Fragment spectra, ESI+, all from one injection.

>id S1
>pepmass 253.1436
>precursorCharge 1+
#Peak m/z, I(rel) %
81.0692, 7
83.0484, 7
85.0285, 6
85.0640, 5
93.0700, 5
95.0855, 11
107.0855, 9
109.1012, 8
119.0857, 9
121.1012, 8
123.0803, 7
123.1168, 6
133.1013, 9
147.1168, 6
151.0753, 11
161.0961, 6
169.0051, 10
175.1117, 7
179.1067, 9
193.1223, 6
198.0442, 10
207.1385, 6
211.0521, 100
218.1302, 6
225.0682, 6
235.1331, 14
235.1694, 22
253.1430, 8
Composition C14H21O4+; not identified further. Some main peaks are unassigned, so the spectrum may be mixed. Retention 8.4 min.

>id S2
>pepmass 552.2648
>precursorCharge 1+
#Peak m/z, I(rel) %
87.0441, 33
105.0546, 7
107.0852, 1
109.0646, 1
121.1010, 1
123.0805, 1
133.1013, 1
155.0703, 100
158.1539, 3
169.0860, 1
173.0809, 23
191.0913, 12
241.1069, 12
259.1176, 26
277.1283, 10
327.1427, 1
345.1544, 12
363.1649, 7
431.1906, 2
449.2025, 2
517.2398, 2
Likely CC(O)CC(=O)OC(C)CC(=O)OC(C)CC(=O)OC(C)CC(=O)OC(C)CC(=O)OC(C)CC(=O)O (C24H38O13, [M+NH4]+). Estimated probability 0.76. Retention 8.1 min.
Peak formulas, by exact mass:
  363.1649 C16H27O9+ (loss of C8H15NO4)
  345.1544 C16H25O8+
  277.1283 C12H21O7+
  259.1176 C12H19O6+
  241.1069 C12H17O5+
  191.0913 C8H15O5+
  173.0809 C8H13O4+
  155.0703 C8H11O3+
  105.0546 C4H9O3+
  87.0441 C4H7O2+
Candidates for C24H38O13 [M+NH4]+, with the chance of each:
  76% CC(O)CC(=O)OC(C)CC(=O)OC(C)CC(=O)OC(C)CC(=O)OC(C)CC(=O)OC(C)CC(=O)O
  24% not listed

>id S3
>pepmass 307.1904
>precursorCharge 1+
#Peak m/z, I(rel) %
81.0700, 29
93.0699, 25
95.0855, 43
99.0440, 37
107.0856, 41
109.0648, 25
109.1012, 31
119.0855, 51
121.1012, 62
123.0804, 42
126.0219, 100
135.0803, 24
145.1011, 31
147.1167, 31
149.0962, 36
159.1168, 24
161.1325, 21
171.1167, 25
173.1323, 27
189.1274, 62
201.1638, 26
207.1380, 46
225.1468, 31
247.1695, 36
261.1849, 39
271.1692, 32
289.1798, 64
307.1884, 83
Neutral losses: H2O to 289.1798, 2 H2O to 271.1692, CH2O2 to 261.1849, C2H4O2 to 247.1695. Low-mass fragments fit 173.1323 C13H17+, 171.1167 C13H15+, 161.1325 C12H17+, 159.1168 C12H15+, 149.0962 C10H13O+, 147.1167 C11H15+, 145.1011 C11H13+, 135.0803 C9H11O+, 123.0804 C8H11O+, 119.0855 C9H11+, 109.1012 C8H13+, 109.0648 C7H9O+, 107.0856 C8H11+, 99.0440 C5H7O2+, 95.0855 C7H11+, 93.0699 C7H9+, 81.0700 C6H9+. Retention 8.0 min.

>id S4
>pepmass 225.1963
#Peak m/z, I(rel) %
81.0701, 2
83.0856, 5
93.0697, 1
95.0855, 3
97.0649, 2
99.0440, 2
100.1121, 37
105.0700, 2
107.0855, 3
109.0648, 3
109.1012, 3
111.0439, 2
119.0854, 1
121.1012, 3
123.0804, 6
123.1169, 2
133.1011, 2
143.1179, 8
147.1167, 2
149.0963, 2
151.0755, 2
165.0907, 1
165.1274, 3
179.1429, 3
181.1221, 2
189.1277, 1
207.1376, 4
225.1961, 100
Tentatively Dicyclohexylurea, O=C(NC1CCCCC1)NC1CCCCC1 (C13H24N2O, [M+H]+). Estimated probability 0.70. Retention 8.5 min.
Peak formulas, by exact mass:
  225.1961 precursor
  179.1429 C12H19O+ (loss of CH6N2)
  165.1274 C11H17O+ (loss of C2H8N2)
  147.1167 C11H15+ (loss of C2H10N2O)
  143.1179 C7H15N2O+ (loss of C6H10)
  133.1011 C10H13+ (loss of C3H12N2O)
  123.1169 C9H15+ (loss of C4H10N2O)
  123.0804 C8H11O+ (loss of C5H14N2)
  109.1012 C8H13+ (loss of C5H12N2O)
  109.0648 C7H9O+ (loss of C6H16N2)
  107.0855 C8H11+ (loss of C5H14N2O)
  105.0700 C8H9+ (loss of C5H16N2O)
  100.1121 C6H14N+ (loss of C7H11NO)
  97.0649 C6H9O+ (loss of C7H16N2)
  95.0855 C7H11+ (loss of C6H14N2O)
  83.0856 C6H11+ (loss of C7H14N2O)
  81.0701 C6H9+ (loss of C7H16N2O)
Candidates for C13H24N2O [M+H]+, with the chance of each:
  70% Dicyclohexylurea, O=C(NC1CCCCC1)NC1CCCCC1
  30% not listed

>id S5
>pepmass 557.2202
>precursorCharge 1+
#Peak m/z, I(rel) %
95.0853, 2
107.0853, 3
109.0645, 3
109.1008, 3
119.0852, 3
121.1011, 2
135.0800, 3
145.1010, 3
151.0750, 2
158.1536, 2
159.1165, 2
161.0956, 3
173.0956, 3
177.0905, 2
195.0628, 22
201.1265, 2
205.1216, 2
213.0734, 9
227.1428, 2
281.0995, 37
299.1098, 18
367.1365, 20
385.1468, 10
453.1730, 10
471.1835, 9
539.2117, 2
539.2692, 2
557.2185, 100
Likely CC(O)CC(=O)OC(C)CC(=O)OC(C)CC(=O)OC(C)CC(=O)OC(C)CC(=O)OC(C)CC(=O)O (C24H38O13, [M+Na]+). Likely class: Carboxylic acids and derivatives. Estimated probability 0.76. Retention 8.1 min.
Peak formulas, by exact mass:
  557.2185 precursor
  471.1835 C20H32NaO11+ (loss of C4H6O2)
  453.1730 C20H30NaO10+ (loss of C4H8O3)
  385.1468 C16H26NaO9+ (loss of C8H12O4)
  367.1365 C16H24NaO8+ (loss of C8H14O5)
  299.1098 C12H20NaO7+
  281.0995 C12H18NaO6+
  227.1428 C16H19O+
  213.0734 C8H14NaO5+
  205.1216 C13H17O2+
  201.1265 C14H17O+
  195.0628 C8H12NaO4+
  177.0905 C11H13O2+
  173.0956 C12H13O+
  161.0956 C11H13O+
  159.1165 C12H15+
  151.0750 C9H11O2+
  145.1010 C11H13+
  135.0800 C9H11O+
  119.0852 C9H11+
  109.1008 C8H13+
  109.0645 C7H9O+
  107.0853 C8H11+
  95.0853 C7H11+
Candidates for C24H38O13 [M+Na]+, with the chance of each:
  76% CC(O)CC(=O)OC(C)CC(=O)OC(C)CC(=O)OC(C)CC(=O)OC(C)CC(=O)OC(C)CC(=O)O
  24% not listed

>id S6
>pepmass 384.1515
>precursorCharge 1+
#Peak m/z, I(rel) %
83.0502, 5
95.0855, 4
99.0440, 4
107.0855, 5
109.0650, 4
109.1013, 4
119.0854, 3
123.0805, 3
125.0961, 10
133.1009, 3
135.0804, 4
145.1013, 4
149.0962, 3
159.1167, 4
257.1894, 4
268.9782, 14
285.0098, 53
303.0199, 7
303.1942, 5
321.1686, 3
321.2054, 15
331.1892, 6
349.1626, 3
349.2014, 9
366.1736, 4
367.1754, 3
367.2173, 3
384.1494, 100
Likely siloxane background ion. A better scan would help confirm this. Estimated probability 0.93. Retention 8.4 min.

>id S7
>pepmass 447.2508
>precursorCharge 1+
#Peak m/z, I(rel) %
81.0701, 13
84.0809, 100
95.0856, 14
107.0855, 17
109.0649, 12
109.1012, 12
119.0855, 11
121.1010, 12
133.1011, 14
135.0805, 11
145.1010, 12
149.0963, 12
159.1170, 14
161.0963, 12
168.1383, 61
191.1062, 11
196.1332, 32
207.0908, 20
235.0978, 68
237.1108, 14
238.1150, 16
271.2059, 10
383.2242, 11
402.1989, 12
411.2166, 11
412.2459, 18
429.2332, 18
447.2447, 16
Likely CCCCC(=O)NC1(C(=O)NCc2ccc(-c3ccccc3-c3nn[nH]n3)cc2)CCCC1 (C25H30N6O2, [M+H]+). Estimated probability 0.70. Retention 8.2 min.
Peak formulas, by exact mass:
  271.2059 C19H27O+ (loss of C6H4N6O)
  235.0978 C14H11N4+ (piece *Cc1ccc(-c2ccccc2-c2nn[nH]n2)cc1)
  207.0908 C14H11N2+
  196.1332 C11H18NO2+ (piece *C(=O)C1(NC(=O)CCCC)CCCC1)
  191.1062 C12H15O2+
  168.1383 C10H18NO+ (piece *C1(NC(=O)CCCC)CCCC1)
  161.0963 C11H13O+
  159.1170 C12H15+
  149.0963 C10H13O+
  145.1010 C11H13+
  135.0805 C9H11O+
  133.1011 C10H13+
  119.0855 C9H11+
  109.1012 C8H13+
  109.0649 C7H9O+
  107.0855 C8H11+
  95.0856 C7H11+
  84.0809 C5H10N+
  81.0701 C6H9+
Candidates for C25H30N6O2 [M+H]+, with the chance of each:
  70% CCCCC(=O)NC1(C(=O)NCc2ccc(-c3ccccc3-c3nn[nH]n3)cc2)CCCC1
  30% not listed

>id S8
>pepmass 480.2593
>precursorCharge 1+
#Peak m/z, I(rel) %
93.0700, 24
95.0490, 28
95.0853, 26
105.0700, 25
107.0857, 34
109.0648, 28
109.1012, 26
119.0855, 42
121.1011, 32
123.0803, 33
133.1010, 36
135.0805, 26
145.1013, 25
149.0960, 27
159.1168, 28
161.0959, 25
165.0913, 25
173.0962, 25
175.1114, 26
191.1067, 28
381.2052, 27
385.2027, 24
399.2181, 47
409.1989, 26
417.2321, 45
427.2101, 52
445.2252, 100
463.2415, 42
Likely formula C25H34O8 ([M+NH4]+, ion C25H38NO8+). Estimated probability 0.95. Retention 8.1 min.
Peak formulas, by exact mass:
  381.2052 C24H29O4+ (loss of CH9NO4)
  191.1067 C12H15O2+
  175.1114 C12H15O+
  173.0962 C12H13O+
  165.0913 C10H13O2+
  161.0959 C11H13O+
  159.1168 C12H15+
  149.0960 C10H13O+
  145.1013 C11H13+
  135.0805 C9H11O+
  133.1010 C10H13+
  123.0803 C8H11O+
  119.0855 C9H11+
  109.1012 C8H13+
  109.0648 C7H9O+
  107.0857 C8H11+
  105.0700 C8H9+
  95.0853 C7H11+
  95.0490 C6H7O+
  93.0700 C7H9+

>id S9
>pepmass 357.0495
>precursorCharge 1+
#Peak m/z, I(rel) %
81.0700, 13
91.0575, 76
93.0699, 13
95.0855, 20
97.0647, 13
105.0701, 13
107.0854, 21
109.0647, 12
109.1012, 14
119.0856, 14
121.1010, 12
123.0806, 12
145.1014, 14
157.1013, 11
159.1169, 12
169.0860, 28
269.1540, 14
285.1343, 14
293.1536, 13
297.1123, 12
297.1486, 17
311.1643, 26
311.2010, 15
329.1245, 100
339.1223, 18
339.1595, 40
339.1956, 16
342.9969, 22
Low-mass fragments fit 169.0860 C9H13O3+, 145.1014 C11H13+, 123.0806 C8H11O+, 119.0856 C9H11+, 109.1012 C8H13+, 109.0647 C7H9O+, 107.0854 C8H11+, 105.0701 C8H9+, 97.0647 C6H9O+, 95.0855 C7H11+, 93.0699 C7H9+, 81.0700 C6H9+. Retention 8.0 min.

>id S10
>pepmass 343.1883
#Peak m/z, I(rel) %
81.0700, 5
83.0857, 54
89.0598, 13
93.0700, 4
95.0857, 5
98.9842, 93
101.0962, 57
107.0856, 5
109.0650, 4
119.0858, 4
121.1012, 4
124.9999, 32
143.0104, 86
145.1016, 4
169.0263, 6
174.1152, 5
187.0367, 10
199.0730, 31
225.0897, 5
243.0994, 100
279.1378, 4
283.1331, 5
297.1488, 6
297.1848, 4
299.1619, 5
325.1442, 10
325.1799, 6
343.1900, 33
Tentatively bis(2-butoxyethyl) 2-hydroxyethyl phosphate, CCCCOCCOP(=O)(OCCO)OCCOCCCC (C14H31O7P, [M+H]+). Likely class: Organic phosphoric acids and derivatives. Estimated probability 0.62. Retention 8.2 min.
Peak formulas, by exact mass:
  343.1900 precursor
  299.1619 C12H28O6P+ (loss of C2H4O)
  243.0994 C8H20O6P+ (loss of C6H12O)
  199.0730 C6H16O5P+ (loss of C8H16O2)
  187.0367 C4H12O6P+ (loss of C10H20O)
  169.0263 C4H10O5P+ (loss of C10H22O2)
  143.0104 C2H8O5P+
  124.9999 C2H6O4P+
  119.0858 C9H11+
  109.0650 C7H9O+
  107.0856 C8H11+
  101.0962 C6H13O+
  98.9842 H4O4P+
  95.0857 C7H11+
  93.0700 C7H9+
  89.0598 C4H9O2+
  83.0857 C6H11+
  81.0700 C6H9+
Candidates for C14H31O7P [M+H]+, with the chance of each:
  62% bis(2-butoxyethyl) 2-hydroxyethyl phosphate, CCCCOCCOP(=O)(OCCO)OCCOCCCC
  5% CCCCOCCOCCOP(=O)(O)OCCOCCCC (in silico)
  33% not listed

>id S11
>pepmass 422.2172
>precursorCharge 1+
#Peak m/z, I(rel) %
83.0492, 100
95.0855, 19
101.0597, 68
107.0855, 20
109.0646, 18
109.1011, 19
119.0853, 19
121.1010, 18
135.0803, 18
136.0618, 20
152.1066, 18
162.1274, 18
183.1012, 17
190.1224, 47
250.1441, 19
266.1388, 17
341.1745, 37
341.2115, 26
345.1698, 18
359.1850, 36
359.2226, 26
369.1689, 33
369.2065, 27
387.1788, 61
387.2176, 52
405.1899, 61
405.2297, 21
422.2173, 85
Tentative composition C22H32NO7+. Estimated probability 0.82. Retention 8.2 min.
Peak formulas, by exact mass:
  422.2173 precursor
  405.1899 C22H29O7+ (loss of NH3)
  369.1689 C22H25O5+ (loss of 2 H2O + NH3)
  359.1850 C21H27O5+ (loss of CH5NO2)
  345.1698 C20H25O5+ (loss of C2H7NO2)
  341.1745 C21H25O4+ (loss of CH7NO3)
  266.1388 C14H20NO4+ (loss of C8H12O3)
  250.1441 C14H20NO3+ (loss of C8H12O4)
  190.1224 C12H16NO+
  183.1012 C10H15O3+
  162.1274 C11H16N+
  152.1066 C9H14NO+
  135.0803 C9H11O+
  119.0853 C9H11+
  109.1011 C8H13+
  109.0646 C7H9O+
  107.0855 C8H11+
  101.0597 C5H9O2+
  95.0855 C7H11+
  83.0492 C5H7O+

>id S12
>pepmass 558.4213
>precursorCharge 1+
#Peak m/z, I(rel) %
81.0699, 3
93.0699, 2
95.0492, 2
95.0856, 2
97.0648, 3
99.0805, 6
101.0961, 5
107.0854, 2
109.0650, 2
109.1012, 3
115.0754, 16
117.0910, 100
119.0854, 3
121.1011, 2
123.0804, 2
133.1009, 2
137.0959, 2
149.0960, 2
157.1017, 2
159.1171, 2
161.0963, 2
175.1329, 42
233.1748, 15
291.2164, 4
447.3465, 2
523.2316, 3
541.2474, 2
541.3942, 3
Tentatively PPG (9), CC(O)COC(C)COC(C)COC(C)COC(C)COC(C)COC(C)COC(C)COC(C)CO (C27H56O10, [M+NH4]+). Likely class: Organooxygen compounds. Estimated probability 0.65. Retention 8.5 min.
Peak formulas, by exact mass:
  233.1748 C12H25O4+
  175.1329 C9H19O3+
  117.0910 C6H13O2+
  115.0754 C6H11O2+
  101.0961 C6H13O+
  99.0805 C6H11O+
Candidates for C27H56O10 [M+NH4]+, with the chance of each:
  65% PPG (9), CC(O)COC(C)COC(C)COC(C)COC(C)COC(C)COC(C)COC(C)COC(C)CO
  35% not listed

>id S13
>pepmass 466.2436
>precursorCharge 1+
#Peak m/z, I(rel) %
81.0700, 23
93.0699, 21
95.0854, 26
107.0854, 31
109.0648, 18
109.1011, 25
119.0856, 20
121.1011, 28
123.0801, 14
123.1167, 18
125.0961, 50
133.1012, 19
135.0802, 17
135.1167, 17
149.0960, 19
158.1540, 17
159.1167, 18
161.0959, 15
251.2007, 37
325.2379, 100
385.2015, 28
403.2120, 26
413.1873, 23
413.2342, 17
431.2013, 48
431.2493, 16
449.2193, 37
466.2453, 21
Likely formula C24H32O8 ([M+NH4]+, ion C24H36NO8+). Estimated probability 0.89. Retention 8.1 min.
Peak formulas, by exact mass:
  466.2453 precursor
  403.2120 C23H31O6+ (loss of CH5NO2)
  385.2015 C23H29O5+ (loss of CH7NO3)
  325.2379 C19H33O4+ (loss of C5H3NO4)
  251.2007 C16H27O2+
  161.0959 C11H13O+
  159.1167 C12H15+
  158.1540 C9H20NO+
  149.0960 C10H13O+
  135.1167 C10H15+
  135.0802 C9H11O+
  133.1012 C10H13+
  125.0961 C8H13O+
  123.1167 C9H15+
  123.0801 C8H11O+
  119.0856 C9H11+
  109.1011 C8H13+
  109.0648 C7H9O+
  107.0854 C8H11+
  95.0854 C7H11+
  93.0699 C7H9+
  81.0700 C6H9+

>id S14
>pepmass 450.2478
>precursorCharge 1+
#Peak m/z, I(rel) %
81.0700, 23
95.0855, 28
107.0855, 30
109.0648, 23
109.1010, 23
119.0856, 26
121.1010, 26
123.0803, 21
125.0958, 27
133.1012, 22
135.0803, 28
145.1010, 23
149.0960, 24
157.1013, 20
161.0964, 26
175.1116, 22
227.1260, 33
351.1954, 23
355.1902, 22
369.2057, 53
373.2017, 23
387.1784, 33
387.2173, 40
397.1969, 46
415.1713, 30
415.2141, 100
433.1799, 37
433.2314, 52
Likely formula C24H32O7 ([M+NH4]+, ion C24H36NO7+). Estimated probability 0.89. Retention 8.0 min.
Peak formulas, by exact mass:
  387.2173 C23H31O5+ (loss of CH5NO2)
  373.2017 C22H29O5+ (loss of C2H7NO2)
  369.2057 C23H29O4+ (loss of CH7NO3)
  355.1902 C22H27O4+ (loss of C2H9NO3)
  351.1954 C23H27O3+ (loss of CH9NO4)
  175.1116 C12H15O+
  161.0964 C11H13O+
  157.1013 C12H13+
  149.0960 C10H13O+
  145.1010 C11H13+
  135.0803 C9H11O+
  133.1012 C10H13+
  125.0958 C8H13O+
  123.0803 C8H11O+
  119.0856 C9H11+
  109.1010 C8H13+
  109.0648 C7H9O+
  107.0855 C8H11+
  95.0855 C7H11+
  81.0700 C6H9+

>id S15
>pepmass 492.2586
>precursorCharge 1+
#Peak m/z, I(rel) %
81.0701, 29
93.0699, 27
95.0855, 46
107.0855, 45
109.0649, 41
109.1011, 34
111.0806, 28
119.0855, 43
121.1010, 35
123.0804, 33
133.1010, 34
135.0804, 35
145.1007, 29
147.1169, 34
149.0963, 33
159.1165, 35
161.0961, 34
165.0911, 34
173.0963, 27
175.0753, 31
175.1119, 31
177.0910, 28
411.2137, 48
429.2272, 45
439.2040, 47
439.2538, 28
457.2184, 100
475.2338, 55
Likely formula C26H34O8 ([M+NH4]+, ion C26H38NO8+). A better scan would help confirm this. Estimated probability 0.84. Retention 8.4 min.
Peak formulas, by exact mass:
  475.2338 C26H35O8+ (loss of NH3)
  429.2272 C25H33O6+ (loss of CH5NO2)
  177.0910 C11H13O2+
  175.1119 C12H15O+
  175.0753 C11H11O2+
  173.0963 C12H13O+
  165.0911 C10H13O2+
  161.0961 C11H13O+
  159.1165 C12H15+
  149.0963 C10H13O+
  147.1169 C11H15+
  145.1007 C11H13+
  135.0804 C9H11O+
  133.1010 C10H13+
  123.0804 C8H11O+
  119.0855 C9H11+
  111.0806 C7H11O+
  109.1011 C8H13+
  109.0649 C7H9O+
  107.0855 C8H11+
  95.0855 C7H11+
  93.0699 C7H9+
  81.0701 C6H9+

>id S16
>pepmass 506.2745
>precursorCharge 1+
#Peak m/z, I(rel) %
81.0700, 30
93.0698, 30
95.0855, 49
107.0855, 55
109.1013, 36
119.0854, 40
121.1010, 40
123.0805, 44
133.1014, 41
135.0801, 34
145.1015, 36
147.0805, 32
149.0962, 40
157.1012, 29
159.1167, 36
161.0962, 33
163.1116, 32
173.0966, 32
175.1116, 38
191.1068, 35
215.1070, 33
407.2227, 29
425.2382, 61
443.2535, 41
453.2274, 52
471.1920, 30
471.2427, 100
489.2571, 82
Tentative composition C27H40NO8+. Estimated probability 0.59. Retention 8.2 min.
Peak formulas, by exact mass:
  453.2274 C27H33O6+ (loss of 2 H2O + NH3)
  407.2227 C26H31O4+ (loss of CH9NO4)
  215.1070 C14H15O2+
  191.1068 C12H15O2+
  175.1116 C12H15O+
  173.0966 C12H13O+
  163.1116 C11H15O+
  161.0962 C11H13O+
  159.1167 C12H15+
  157.1012 C12H13+
  149.0962 C10H13O+
  147.0805 C10H11O+
  145.1015 C11H13+
  135.0801 C9H11O+
  133.1014 C10H13+
  123.0805 C8H11O+
  119.0854 C9H11+
  109.1013 C8H13+
  107.0855 C8H11+
  95.0855 C7H11+
  93.0698 C7H9+
  81.0700 C6H9+

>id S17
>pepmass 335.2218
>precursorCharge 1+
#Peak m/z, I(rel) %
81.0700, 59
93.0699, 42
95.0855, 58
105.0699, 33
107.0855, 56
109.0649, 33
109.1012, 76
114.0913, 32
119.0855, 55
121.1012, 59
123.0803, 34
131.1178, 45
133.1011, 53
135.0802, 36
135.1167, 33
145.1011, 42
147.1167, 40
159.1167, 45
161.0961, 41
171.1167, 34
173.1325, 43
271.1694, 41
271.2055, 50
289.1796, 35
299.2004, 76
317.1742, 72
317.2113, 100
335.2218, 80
Likely formula C20H30O4 ([M+H]+, ion C20H31O4+). Estimated probability 0.74. Retention 8.5 min.
Peak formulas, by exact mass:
  335.2218 precursor
  317.2113 C20H29O3+ (loss of H2O)
  299.2004 C20H27O2+ (loss of 2 H2O)
  289.1796 C18H25O3+ (loss of C2H6O)
  271.2055 C19H27O+ (loss of CH2O2 + H2O)
  271.1694 C18H23O2+ (loss of C2H8O2)
  173.1325 C13H17+ (loss of C7H14O4)
  171.1167 C13H15+ (loss of C7H16O4)
  161.0961 C11H13O+ (loss of C9H18O3)
  159.1167 C12H15+ (loss of C8H16O4)
  147.1167 C11H15+ (loss of C9H16O4)
  145.1011 C11H13+ (loss of C9H18O4)
  135.1167 C10H15+
  135.0802 C9H11O+
  133.1011 C10H13+
  123.0803 C8H11O+
  119.0855 C9H11+
  109.1012 C8H13+
  109.0649 C7H9O+
  107.0855 C8H11+
  105.0699 C8H9+
  95.0855 C7H11+
  93.0699 C7H9+
  81.0700 C6H9+

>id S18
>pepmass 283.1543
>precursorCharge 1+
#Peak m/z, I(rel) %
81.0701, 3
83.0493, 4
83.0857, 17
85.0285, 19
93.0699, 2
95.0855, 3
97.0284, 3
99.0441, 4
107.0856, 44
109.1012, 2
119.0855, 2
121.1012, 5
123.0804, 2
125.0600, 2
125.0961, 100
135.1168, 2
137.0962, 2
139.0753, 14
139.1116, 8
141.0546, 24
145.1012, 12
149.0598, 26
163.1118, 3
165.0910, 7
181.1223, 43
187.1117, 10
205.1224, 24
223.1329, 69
Likely formula C15H22O5 ([M+H]+, ion C15H23O5+). Estimated probability 0.89. Retention 8.0 min.
Peak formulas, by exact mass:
  223.1329 C13H19O3+ (loss of C2H4O2)
  205.1224 C13H17O2+ (loss of C2H6O3)
  187.1117 C13H15O+ (loss of C2H8O4)
  181.1223 C11H17O2+ (loss of C4H6O3)
  165.0910 C10H13O2+ (loss of C5H10O3)
  149.0598 C9H9O2+ (loss of C6H14O3)
  145.1012 C11H13+ (loss of C4H10O5)
  141.0546 C7H9O3+ (loss of C8H14O2)
  139.1116 C9H15O+ (loss of C6H8O4)
  139.0753 C8H11O2+ (loss of C7H12O3)
  125.0961 C8H13O+ (loss of C7H10O4)
  107.0856 C8H11+ (loss of C7H12O5)
  85.0285 C4H5O2+ (loss of C11H18O3)
  83.0857 C6H11+

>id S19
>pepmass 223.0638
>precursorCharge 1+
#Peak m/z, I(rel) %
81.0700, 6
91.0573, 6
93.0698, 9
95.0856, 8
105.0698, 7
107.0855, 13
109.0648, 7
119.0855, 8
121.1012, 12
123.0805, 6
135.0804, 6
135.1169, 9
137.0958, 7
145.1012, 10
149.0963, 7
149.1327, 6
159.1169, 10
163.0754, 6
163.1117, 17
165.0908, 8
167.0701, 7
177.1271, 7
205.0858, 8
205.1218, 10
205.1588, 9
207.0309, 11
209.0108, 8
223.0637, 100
Low-mass fragments fit 135.0804 C9H11O+, 119.0855 C9H11+, 109.0648 C7H9O+, 107.0855 C8H11+, 105.0698 C8H9+, 95.0856 C7H11+, 93.0698 C7H9+, 81.0700 C6H9+. Retention 8.2 min.

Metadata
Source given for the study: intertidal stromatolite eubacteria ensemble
Instrument: Q Exactive
Preparation in this study: Water filtered, solid-phase extracted (PPL), eluted with methanol; reverse-phase C18 LC-MS on Q Exactive, positive electrospray.
Study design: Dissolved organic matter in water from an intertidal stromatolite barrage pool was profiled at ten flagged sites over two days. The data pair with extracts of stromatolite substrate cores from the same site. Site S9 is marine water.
Extract: methanol (100%)
Site: S4
Method: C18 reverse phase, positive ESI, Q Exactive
Material: pool water (dissolved organic matter)
Setting: stromatolite barrage pool
Dataset: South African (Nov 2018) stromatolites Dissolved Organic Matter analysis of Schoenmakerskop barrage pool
